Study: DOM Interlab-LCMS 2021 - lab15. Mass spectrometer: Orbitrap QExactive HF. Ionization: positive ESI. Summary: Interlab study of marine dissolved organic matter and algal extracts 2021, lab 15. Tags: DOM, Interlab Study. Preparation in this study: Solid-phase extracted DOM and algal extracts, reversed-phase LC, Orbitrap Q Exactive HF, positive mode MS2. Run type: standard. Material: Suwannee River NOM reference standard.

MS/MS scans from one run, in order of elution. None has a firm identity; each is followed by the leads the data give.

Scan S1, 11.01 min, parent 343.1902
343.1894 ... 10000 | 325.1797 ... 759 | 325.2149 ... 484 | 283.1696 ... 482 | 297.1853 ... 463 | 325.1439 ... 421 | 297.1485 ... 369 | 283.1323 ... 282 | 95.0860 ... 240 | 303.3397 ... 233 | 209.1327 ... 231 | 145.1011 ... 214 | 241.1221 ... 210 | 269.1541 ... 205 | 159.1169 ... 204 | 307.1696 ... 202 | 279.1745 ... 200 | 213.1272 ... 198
Losses from the precursor: 2 H2O to 307.1696, CH2O2 to 297.1853, C2H6O to 297.1485, C2H4O2 to 283.1696. Fragments with one fitting formula: 95.0860 C7H11+.

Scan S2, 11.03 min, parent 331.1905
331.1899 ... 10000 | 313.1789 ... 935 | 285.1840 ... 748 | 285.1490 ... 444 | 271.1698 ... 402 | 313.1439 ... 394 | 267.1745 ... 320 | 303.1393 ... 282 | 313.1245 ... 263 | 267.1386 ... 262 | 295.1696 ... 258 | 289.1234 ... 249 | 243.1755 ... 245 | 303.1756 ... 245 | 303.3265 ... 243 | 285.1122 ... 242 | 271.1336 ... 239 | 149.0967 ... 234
Composition C20H27O4+; not identified further.
Annotated peaks: 149.0967 C10H13O+ | 243.1755 C17H23O+ loss of C3H4O3 | 267.1386 C18H19O2+ loss of C2H8O2 | 267.1745 C19H23O+ loss of CH2O2 + H2O | 271.1336 C17H19O3+ loss of C3H8O | 271.1698 C18H23O2+ loss of C2H4O2 | 285.1490 C18H21O3+ loss of C2H6O | 295.1696 C20H23O2+ loss of 2 H2O | 331.1899 C20H27O4+ (precursor)

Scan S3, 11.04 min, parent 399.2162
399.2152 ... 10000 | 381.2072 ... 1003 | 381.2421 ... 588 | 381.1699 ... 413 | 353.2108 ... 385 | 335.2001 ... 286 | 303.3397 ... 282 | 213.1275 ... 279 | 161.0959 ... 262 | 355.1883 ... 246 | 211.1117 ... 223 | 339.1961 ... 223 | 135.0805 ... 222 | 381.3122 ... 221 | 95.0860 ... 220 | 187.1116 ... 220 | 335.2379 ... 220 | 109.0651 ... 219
Losses from the precursor: H2O to 381.2072, C2H4O2 to 339.1961. Fragments with one fitting formula: 109.0651 C7H9O+, 95.0860 C7H11+.

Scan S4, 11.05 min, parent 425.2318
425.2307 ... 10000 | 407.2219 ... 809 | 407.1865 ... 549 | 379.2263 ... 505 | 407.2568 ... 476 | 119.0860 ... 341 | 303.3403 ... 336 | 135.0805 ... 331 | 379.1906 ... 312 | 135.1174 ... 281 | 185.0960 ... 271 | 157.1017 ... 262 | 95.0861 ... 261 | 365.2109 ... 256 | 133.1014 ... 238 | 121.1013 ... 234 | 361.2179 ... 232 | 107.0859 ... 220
Losses from the precursor: H2O to 407.2219, C2H6O to 379.1906, CH2O2 + H2O to 361.2179. Fragments with one fitting formula: 157.1017 C12H13+, 135.1174 C10H15+, 133.1014 C10H13+, 121.1013 C9H13+, 119.0860 C9H11+, 107.0859 C8H11+, 95.0861 C7H11+.

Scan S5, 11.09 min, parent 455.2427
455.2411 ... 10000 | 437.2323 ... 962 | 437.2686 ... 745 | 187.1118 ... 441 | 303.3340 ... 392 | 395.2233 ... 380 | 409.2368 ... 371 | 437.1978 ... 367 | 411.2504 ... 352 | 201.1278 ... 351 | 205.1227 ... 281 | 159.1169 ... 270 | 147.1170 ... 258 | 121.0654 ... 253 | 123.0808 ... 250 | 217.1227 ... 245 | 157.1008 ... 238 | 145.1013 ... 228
Losses from the precursor: C2H4O2 to 395.2233. Fragments with one fitting formula: 159.1169 C12H15+, 147.1170 C11H15+, 145.1013 C11H13+, 123.0808 C8H11O+, 121.0654 C8H9O+.

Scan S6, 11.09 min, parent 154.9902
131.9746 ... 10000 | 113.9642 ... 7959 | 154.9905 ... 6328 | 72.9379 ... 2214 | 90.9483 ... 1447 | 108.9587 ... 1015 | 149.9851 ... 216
Likely inorganic or metal-containing ion.

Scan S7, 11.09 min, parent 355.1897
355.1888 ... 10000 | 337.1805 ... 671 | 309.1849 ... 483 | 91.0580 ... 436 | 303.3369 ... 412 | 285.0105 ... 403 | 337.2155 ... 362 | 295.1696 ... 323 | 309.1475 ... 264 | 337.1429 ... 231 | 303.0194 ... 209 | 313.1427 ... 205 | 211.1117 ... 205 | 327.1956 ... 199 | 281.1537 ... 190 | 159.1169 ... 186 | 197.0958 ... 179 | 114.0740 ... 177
Losses from the precursor: H2O to 337.1805, CO to 327.1956, CH2O2 to 309.1849, C2H4O2 to 295.1696. Fragments with one fitting formula: 159.1169 C12H15+. Candidate ion formulas, none certain: C14H31N2O6S+ (51% of fragment height).

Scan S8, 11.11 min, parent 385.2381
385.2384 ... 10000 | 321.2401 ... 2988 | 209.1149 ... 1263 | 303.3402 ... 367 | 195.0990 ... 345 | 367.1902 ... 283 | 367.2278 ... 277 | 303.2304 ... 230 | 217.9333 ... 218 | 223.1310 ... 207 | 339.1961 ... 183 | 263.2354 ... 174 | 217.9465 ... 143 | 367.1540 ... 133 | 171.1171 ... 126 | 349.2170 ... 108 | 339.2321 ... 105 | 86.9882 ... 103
Tentative composition C24H33O4+. This scan alone may not settle the call.

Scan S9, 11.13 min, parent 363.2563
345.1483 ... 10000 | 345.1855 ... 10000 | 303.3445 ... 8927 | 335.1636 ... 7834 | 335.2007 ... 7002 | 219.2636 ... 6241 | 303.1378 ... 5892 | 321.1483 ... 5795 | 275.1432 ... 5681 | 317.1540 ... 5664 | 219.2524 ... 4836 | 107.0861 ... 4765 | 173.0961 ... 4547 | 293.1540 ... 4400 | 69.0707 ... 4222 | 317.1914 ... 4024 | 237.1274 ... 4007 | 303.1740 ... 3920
Fragments with one fitting formula: 107.0861 C8H11+, 69.0707 C5H9+.

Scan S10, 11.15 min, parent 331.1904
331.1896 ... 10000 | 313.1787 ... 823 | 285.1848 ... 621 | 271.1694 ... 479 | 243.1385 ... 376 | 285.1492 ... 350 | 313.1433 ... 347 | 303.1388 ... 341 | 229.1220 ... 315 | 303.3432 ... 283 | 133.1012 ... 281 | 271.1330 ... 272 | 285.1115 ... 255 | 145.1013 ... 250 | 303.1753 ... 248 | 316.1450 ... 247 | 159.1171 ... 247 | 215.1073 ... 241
Losses from the precursor: C2H6O to 285.1492, C2H4O2 to 271.1694. Fragments with one fitting formula: 159.1171 C12H15+, 145.1013 C11H13+, 133.1012 C10H13+.

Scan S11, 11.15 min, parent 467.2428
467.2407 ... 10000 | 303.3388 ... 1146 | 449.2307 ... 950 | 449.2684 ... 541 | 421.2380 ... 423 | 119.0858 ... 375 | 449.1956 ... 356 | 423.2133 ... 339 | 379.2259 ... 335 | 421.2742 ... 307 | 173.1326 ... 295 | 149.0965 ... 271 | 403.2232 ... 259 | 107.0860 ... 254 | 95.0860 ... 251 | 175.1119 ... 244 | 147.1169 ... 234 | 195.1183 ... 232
Losses from the precursor: CH2O2 to 421.2380. Fragments with one fitting formula: 173.1326 C13H17+, 149.0965 C10H13O+, 147.1169 C11H15+, 119.0858 C9H11+, 107.0860 C8H11+, 95.0860 C7H11+.

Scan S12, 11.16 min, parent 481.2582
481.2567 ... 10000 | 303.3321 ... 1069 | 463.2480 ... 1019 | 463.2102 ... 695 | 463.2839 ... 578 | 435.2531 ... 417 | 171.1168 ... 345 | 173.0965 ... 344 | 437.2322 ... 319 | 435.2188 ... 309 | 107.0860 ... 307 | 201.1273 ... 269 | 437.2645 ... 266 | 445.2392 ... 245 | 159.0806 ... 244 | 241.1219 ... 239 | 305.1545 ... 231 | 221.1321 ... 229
Losses from the precursor: 2 H2O to 445.2392, C2H6O to 435.2188. Fragments with one fitting formula: 107.0860 C8H11+.

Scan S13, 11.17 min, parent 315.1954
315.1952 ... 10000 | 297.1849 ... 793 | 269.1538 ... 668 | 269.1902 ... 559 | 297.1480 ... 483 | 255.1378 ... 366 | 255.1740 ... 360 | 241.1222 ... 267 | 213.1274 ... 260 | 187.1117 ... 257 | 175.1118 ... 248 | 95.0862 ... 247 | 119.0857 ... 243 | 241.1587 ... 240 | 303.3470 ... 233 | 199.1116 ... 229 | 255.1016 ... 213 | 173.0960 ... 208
Composition C20H27O3+; not identified further.
Annotated peaks: 95.0862 C7H11+ | 119.0857 C9H11+ | 173.0960 C12H13O+ | 175.1118 C12H15O+ | 187.1117 C13H15O+ | 199.1116 C14H15O+ | 213.1274 C15H17O+ | 269.1538 C18H21O2+ loss of C2H6O | 269.1902 C19H25O+ loss of CH2O2 | 315.1952 C20H27O3+ (precursor)

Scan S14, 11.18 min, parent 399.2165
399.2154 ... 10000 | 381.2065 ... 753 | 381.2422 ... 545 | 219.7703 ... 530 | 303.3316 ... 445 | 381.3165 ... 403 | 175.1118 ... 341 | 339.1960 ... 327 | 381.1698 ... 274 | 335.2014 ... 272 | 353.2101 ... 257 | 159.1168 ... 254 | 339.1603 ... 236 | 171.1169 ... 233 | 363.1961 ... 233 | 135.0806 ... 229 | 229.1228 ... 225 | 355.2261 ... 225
Losses from the precursor: H2O to 381.2065, 2 H2O to 363.1961, C2H4O2 to 339.1960, CH2O2 + H2O to 335.2014. Fragments with one fitting formula: 171.1169 C13H15+.

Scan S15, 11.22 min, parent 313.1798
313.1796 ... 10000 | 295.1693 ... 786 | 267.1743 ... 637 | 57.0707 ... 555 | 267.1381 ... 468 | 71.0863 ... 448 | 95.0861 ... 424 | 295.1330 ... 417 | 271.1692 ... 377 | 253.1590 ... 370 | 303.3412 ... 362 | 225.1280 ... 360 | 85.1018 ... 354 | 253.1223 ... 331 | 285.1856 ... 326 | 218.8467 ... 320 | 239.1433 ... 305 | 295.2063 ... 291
Composition C20H25O3+; not identified further.
Annotated peaks: 57.0707 C4H9+ | 71.0863 C5H11+ | 85.1018 C6H13+ | 95.0861 C7H11+ | 225.1280 C16H17O+ loss of C4H8O2 | 239.1433 C17H19O+ loss of C3H6O2 | 253.1590 C18H21O+ loss of C2H4O2 | 267.1381 C18H19O2+ loss of C2H6O | 285.1856 C19H25O2+ loss of CO | 313.1796 C20H25O3+ (precursor)

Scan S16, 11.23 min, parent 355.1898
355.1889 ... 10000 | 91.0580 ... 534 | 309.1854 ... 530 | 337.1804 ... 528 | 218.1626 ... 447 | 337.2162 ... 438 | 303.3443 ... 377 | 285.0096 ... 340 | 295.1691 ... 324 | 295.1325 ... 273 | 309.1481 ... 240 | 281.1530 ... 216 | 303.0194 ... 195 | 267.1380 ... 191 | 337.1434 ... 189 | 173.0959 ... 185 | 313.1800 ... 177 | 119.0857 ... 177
Losses from the precursor: H2O to 337.1804, CH2O2 to 309.1854, C2H6O to 309.1481, C2H4O2 to 295.1691. Candidate ion formulas, none certain: C14H31N2O6S+ (66% of fragment height). If right, neutral C14H30N2O6S, [M+H]+. Under C14H31N2O6S+: peaks explained: 337.1804 C14H29N2O5S+, 313.1800 C12H29N2O5S+, 309.1854 C13H29N2O4S+, 309.1481 C12H25N2O5S+, 295.1691 C12H27N2O4S+, 295.1325 C11H23N2O5S+, 281.1530 C11H25N2O4S+, 267.1380 C10H23N2O4S+, 173.0959 C12H13O+, 119.0857 C9H11+, 91.0580 C4H11S+.

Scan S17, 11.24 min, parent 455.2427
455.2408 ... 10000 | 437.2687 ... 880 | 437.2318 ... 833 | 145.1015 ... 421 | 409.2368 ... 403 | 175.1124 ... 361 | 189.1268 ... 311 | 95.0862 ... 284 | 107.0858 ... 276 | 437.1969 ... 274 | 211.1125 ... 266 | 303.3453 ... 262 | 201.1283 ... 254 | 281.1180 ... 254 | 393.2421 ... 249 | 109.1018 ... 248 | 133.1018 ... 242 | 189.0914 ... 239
Fragments with one fitting formula: 145.1015 C11H13+, 133.1018 C10H13+, 109.1018 C8H13+, 107.0858 C8H11+, 95.0862 C7H11+.

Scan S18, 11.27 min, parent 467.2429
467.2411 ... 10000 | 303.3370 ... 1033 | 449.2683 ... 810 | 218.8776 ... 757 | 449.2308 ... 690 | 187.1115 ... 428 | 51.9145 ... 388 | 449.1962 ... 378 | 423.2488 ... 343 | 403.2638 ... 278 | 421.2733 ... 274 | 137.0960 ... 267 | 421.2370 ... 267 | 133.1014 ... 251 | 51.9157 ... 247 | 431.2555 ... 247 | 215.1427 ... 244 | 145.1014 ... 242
Fragments with one fitting formula: 145.1014 C11H13+, 133.1014 C10H13+.

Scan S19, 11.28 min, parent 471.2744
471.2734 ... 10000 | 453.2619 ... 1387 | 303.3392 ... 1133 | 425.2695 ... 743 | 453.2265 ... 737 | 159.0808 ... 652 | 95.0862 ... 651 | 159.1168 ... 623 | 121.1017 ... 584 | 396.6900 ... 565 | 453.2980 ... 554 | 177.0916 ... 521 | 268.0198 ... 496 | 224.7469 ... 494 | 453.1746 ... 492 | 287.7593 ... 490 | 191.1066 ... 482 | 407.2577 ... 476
Tentative composition C28H39O6+.

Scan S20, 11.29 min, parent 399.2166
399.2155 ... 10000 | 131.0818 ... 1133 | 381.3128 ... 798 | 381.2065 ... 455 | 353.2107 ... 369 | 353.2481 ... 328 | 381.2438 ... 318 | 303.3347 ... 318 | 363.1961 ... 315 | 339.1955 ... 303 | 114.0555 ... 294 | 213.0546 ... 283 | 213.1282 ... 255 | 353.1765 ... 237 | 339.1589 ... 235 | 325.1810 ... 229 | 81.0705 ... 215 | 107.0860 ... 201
Losses from the precursor: H2O to 381.2065, 2 H2O to 363.1961, C2H6O to 353.1765. Fragments with one fitting formula: 131.0818 C5H11N2O2+, 114.0555 C5H8NO2+, 107.0860 C8H11+, 81.0705 C6H9+.

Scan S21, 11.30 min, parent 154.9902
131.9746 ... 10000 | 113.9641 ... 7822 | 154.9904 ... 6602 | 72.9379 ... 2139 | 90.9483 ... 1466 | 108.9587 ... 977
Likely inorganic or metal-containing ion.

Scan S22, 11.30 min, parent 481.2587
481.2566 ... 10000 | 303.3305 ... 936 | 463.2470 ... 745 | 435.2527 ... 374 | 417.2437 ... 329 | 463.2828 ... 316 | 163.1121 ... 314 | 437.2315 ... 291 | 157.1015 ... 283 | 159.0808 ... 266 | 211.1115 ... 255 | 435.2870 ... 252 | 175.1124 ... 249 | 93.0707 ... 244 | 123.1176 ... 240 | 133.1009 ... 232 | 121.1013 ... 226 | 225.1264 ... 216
Losses from the precursor: CH2O2 + H2O to 417.2437. Fragments with one fitting formula: 163.1121 C11H15O+, 157.1015 C12H13+, 123.1176 C9H15+, 121.1013 C9H13+, 93.0707 C7H9+.

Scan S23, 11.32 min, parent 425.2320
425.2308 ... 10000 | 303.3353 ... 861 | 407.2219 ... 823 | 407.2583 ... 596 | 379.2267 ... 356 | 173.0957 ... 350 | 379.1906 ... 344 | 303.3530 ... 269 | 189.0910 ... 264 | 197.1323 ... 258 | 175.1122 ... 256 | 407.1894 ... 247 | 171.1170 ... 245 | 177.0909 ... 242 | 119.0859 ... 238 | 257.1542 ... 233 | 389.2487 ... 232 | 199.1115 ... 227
Fragments with one fitting formula: 171.1170 C13H15+, 119.0859 C9H11+.

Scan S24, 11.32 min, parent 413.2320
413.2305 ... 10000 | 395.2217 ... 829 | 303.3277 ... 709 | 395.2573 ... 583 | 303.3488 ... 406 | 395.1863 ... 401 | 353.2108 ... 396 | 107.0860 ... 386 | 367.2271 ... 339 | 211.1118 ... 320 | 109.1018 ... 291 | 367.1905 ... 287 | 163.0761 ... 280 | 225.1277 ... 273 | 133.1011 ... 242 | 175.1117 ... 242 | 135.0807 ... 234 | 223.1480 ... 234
Losses from the precursor: CH2O2 to 367.2271. Fragments with one fitting formula: 135.0807 C9H11O+, 133.1011 C10H13+, 109.1018 C8H13+, 107.0860 C8H11+.

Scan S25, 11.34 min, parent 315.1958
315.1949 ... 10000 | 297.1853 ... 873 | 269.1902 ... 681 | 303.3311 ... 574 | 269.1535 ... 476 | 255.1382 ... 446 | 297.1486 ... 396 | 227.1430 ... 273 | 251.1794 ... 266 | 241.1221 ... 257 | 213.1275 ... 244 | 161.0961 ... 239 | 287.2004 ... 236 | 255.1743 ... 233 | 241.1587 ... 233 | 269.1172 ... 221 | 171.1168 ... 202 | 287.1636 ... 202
Losses from the precursor: H2O to 297.1853.
